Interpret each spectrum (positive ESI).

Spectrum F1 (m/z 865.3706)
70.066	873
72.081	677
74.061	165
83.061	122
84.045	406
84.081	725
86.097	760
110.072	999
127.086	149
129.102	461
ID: Small ions: 86.097 C5H12N+, 84.081 C5H10N+, 83.061 C4H7N2+, 74.061 C3H8NO+, 72.081 C4H10N+, 70.066 C4H8N+.

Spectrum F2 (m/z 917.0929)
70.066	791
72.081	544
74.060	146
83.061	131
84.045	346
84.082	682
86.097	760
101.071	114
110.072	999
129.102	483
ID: Small ions: 101.071 C4H9N2O+, 86.097 C5H12N+, 84.082 C5H10N+, 84.045 C4H6NO+, 83.061 C4H7N2+, 74.060 C3H8NO+, 72.081 C4H10N+, 70.066 C4H8N+.

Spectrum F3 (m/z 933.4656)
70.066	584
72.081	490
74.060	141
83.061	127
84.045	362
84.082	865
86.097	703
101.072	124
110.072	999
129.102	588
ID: Small ions: 101.072 C4H9N2O+, 86.097 C5H12N+, 84.082 C5H10N+, 84.045 C4H6NO+, 83.061 C4H7N2+, 74.060 C3H8NO+, 72.081 C4H10N+, 70.066 C4H8N+.

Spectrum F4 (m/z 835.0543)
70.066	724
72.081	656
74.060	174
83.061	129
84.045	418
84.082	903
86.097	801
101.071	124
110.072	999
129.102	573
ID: Small ions: 101.071 C4H9N2O+, 86.097 C5H12N+, 84.082 C5H10N+, 84.045 C4H6NO+, 83.061 C4H7N2+, 74.060 C3H8NO+, 72.081 C4H10N+, 70.066 C4H8N+.

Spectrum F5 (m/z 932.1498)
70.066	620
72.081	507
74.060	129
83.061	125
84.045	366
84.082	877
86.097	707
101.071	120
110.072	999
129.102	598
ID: Small ions: 101.071 C4H9N2O+, 86.097 C5H12N+, 84.082 C5H10N+, 84.045 C4H6NO+, 83.061 C4H7N2+, 74.060 C3H8NO+, 72.081 C4H10N+, 70.066 C4H8N+.

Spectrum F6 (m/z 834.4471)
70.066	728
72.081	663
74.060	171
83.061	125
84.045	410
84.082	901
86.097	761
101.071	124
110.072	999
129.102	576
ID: Small ions: 101.071 C4H9N2O+, 86.097 C5H12N+, 84.082 C5H10N+, 84.045 C4H6NO+, 83.061 C4H7N2+, 74.060 C3H8NO+, 72.081 C4H10N+, 70.066 C4H8N+.

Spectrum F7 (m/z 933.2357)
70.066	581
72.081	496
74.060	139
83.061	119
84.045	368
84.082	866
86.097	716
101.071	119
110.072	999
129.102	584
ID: Small ions: 101.071 C4H9N2O+, 86.097 C5H12N+, 84.082 C5H10N+, 84.045 C4H6NO+, 83.061 C4H7N2+, 74.060 C3H8NO+, 72.081 C4H10N+, 70.066 C4H8N+.

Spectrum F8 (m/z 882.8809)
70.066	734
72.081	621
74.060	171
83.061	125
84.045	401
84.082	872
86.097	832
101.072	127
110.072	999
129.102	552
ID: Small ions: 101.072 C4H9N2O+, 86.097 C5H12N+, 84.082 C5H10N+, 84.045 C4H6NO+, 83.061 C4H7N2+, 74.060 C3H8NO+, 72.081 C4H10N+, 70.066 C4H8N+.

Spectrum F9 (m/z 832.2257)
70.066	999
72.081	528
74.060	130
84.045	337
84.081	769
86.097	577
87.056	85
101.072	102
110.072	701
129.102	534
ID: Small ions: 101.072 C4H9N2O+, 87.056 C3H7N2O+, 86.097 C5H12N+, 84.081 C5H10N+, 74.060 C3H8NO+, 72.081 C4H10N+, 70.066 C4H8N+.

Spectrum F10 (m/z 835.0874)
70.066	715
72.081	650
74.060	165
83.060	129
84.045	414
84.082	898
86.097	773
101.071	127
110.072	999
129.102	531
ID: Small ions: 101.071 C4H9N2O+, 86.097 C5H12N+, 84.082 C5H10N+, 84.045 C4H6NO+, 83.060 C4H7N2+, 74.060 C3H8NO+, 72.081 C4H10N+, 70.066 C4H8N+.

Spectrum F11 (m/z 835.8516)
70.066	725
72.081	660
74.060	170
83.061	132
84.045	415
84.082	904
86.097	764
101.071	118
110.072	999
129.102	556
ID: Small ions: 101.071 C4H9N2O+, 86.097 C5H12N+, 84.082 C5H10N+, 84.045 C4H6NO+, 83.061 C4H7N2+, 74.060 C3H8NO+, 72.081 C4H10N+, 70.066 C4H8N+.

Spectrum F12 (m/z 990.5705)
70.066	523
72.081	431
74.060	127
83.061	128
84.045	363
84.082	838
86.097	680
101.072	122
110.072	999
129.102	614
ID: Small ions: 101.072 C4H9N2O+, 86.097 C5H12N+, 84.082 C5H10N+, 84.045 C4H6NO+, 83.061 C4H7N2+, 74.060 C3H8NO+, 72.081 C4H10N+, 70.066 C4H8N+.

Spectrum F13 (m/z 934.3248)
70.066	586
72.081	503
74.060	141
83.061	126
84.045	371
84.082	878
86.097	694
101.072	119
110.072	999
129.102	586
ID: Small ions: 101.072 C4H9N2O+, 86.097 C5H12N+, 84.082 C5H10N+, 84.045 C4H6NO+, 83.061 C4H7N2+, 74.060 C3H8NO+, 72.081 C4H10N+, 70.066 C4H8N+.

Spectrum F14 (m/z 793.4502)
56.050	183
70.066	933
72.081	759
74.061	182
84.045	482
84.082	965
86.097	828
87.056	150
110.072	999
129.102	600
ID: Small ions: 87.056 C3H7N2O+, 86.097 C5H12N+, 84.082 C5H10N+, 84.045 C4H6NO+, 74.061 C3H8NO+, 72.081 C4H10N+, 70.066 C4H8N+, 56.050 C3H6N+.

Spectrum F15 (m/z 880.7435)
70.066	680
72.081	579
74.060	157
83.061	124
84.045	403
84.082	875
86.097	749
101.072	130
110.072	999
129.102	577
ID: Small ions: 101.072 C4H9N2O+, 86.097 C5H12N+, 84.082 C5H10N+, 84.045 C4H6NO+, 83.061 C4H7N2+, 74.060 C3H8NO+, 72.081 C4H10N+, 70.066 C4H8N+.

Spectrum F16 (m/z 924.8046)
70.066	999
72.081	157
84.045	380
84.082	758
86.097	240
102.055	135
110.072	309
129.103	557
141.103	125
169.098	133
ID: Small ions: 102.055 C4H8NO2+, 86.097 C5H12N+, 84.082 C5H10N+, 84.045 C4H6NO+, 72.081 C4H10N+, 70.066 C4H8N+.

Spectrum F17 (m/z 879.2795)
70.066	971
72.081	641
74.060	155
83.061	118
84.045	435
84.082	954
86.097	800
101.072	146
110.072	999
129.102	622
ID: Small ions: 101.072 C4H9N2O+, 86.097 C5H12N+, 84.082 C5H10N+, 84.045 C4H6NO+, 83.061 C4H7N2+, 74.060 C3H8NO+, 72.081 C4H10N+, 70.066 C4H8N+.

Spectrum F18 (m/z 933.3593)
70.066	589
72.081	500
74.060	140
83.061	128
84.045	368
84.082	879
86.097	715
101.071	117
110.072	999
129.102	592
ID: Small ions: 101.071 C4H9N2O+, 86.097 C5H12N+, 84.082 C5H10N+, 84.045 C4H6NO+, 83.061 C4H7N2+, 74.060 C3H8NO+, 72.081 C4H10N+, 70.066 C4H8N+.

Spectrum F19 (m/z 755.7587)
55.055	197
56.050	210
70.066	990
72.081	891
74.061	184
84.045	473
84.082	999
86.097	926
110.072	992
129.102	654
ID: Small ions: 86.097 C5H12N+, 74.061 C3H8NO+, 72.081 C4H10N+, 70.066 C4H8N+, 56.050 C3H6N+, 55.055 C4H7+.

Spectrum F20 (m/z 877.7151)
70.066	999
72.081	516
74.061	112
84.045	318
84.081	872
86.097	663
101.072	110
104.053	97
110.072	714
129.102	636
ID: Small ions: 101.072 C4H9N2O+, 86.097 C5H12N+, 84.081 C5H10N+, 84.045 C4H6NO+, 74.061 C3H8NO+, 72.081 C4H10N+, 70.066 C4H8N+.

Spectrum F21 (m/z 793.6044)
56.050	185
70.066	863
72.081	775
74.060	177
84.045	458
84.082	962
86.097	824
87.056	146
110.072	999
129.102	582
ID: Small ions: 87.056 C3H7N2O+, 86.097 C5H12N+, 84.082 C5H10N+, 84.045 C4H6NO+, 74.060 C3H8NO+, 72.081 C4H10N+, 70.066 C4H8N+, 56.050 C3H6N+.

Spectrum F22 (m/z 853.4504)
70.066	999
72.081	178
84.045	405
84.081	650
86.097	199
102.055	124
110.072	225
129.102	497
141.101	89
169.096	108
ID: Small ions: 102.055 C4H8NO2+, 86.097 C5H12N+, 84.081 C5H10N+, 72.081 C4H10N+, 70.066 C4H8N+.

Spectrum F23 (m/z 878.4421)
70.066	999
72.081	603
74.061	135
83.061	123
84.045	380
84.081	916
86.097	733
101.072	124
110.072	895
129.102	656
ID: Small ions: 101.072 C4H9N2O+, 86.097 C5H12N+, 84.081 C5H10N+, 83.061 C4H7N2+, 74.061 C3H8NO+, 72.081 C4H10N+, 70.066 C4H8N+.

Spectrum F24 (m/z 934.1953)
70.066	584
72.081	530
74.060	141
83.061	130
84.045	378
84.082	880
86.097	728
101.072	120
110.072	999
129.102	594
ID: Small ions: 101.072 C4H9N2O+, 86.097 C5H12N+, 84.082 C5H10N+, 84.045 C4H6NO+, 83.061 C4H7N2+, 74.060 C3H8NO+, 72.081 C4H10N+, 70.066 C4H8N+.

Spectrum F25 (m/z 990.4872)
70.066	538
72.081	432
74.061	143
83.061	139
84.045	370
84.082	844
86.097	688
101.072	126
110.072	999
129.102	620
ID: Small ions: 101.072 C4H9N2O+, 86.097 C5H12N+, 84.045 C4H6NO+, 83.061 C4H7N2+, 74.061 C3H8NO+, 72.081 C4H10N+, 70.066 C4H8N+.

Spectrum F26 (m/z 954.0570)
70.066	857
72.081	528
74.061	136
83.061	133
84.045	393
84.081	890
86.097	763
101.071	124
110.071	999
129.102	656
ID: Small ions: 110.071 C5H8N3+, 101.071 C4H9N2O+, 86.097 C5H12N+, 84.081 C5H10N+, 84.045 C4H6NO+, 83.061 C4H7N2+, 74.061 C3H8NO+, 72.081 C4H10N+, 70.066 C4H8N+.

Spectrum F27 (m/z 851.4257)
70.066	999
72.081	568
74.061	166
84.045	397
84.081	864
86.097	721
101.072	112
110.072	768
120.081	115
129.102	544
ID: Small ions: 101.072 C4H9N2O+, 86.097 C5H12N+, 84.081 C5H10N+, 84.045 C4H6NO+, 74.061 C3H8NO+, 72.081 C4H10N+, 70.066 C4H8N+.

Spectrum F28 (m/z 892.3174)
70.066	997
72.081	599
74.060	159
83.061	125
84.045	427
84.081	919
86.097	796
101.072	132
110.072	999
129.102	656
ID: Small ions: 101.072 C4H9N2O+, 86.097 C5H12N+, 84.081 C5H10N+, 84.045 C4H6NO+, 83.061 C4H7N2+, 74.060 C3H8NO+, 72.081 C4H10N+, 70.066 C4H8N+.

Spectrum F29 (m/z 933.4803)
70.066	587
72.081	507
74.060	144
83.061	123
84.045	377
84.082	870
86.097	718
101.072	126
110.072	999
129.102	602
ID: Small ions: 101.072 C4H9N2O+, 86.097 C5H12N+, 84.082 C5H10N+, 84.045 C4H6NO+, 83.061 C4H7N2+, 74.060 C3H8NO+, 72.081 C4H10N+, 70.066 C4H8N+.

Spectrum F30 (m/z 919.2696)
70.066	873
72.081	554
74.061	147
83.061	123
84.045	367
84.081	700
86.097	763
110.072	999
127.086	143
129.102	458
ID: Small ions: 86.097 C5H12N+, 84.081 C5H10N+, 83.061 C4H7N2+, 74.061 C3H8NO+, 72.081 C4H10N+, 70.066 C4H8N+.

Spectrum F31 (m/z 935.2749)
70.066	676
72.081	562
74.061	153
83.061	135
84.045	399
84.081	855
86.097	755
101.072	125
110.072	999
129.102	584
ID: Small ions: 101.072 C4H9N2O+, 86.097 C5H12N+, 84.081 C5H10N+, 83.061 C4H7N2+, 74.061 C3H8NO+, 72.081 C4H10N+, 70.066 C4H8N+.

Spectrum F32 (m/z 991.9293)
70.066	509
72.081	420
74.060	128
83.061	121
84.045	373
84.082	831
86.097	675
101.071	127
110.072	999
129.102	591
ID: Small ions: 101.071 C4H9N2O+, 86.097 C5H12N+, 84.082 C5H10N+, 84.045 C4H6NO+, 74.060 C3H8NO+, 72.081 C4H10N+, 70.066 C4H8N+.

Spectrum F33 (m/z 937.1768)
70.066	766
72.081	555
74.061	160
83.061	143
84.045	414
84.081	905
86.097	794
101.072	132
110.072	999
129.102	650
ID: Small ions: 101.072 C4H9N2O+, 86.097 C5H12N+, 84.081 C5H10N+, 83.061 C4H7N2+, 74.061 C3H8NO+, 72.081 C4H10N+, 70.066 C4H8N+.

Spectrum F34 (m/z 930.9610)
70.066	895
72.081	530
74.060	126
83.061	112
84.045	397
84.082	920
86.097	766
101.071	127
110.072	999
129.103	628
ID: Small ions: 101.071 C4H9N2O+, 86.097 C5H12N+, 84.082 C5H10N+, 84.045 C4H6NO+, 74.060 C3H8NO+, 72.081 C4H10N+, 70.066 C4H8N+.

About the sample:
Organism listed for the study: Rattus norvegicus
Instrument: Thermo Q Exactive HF-X Orbitrap
Method: positive ion mode, reversed phase HSS T3
Run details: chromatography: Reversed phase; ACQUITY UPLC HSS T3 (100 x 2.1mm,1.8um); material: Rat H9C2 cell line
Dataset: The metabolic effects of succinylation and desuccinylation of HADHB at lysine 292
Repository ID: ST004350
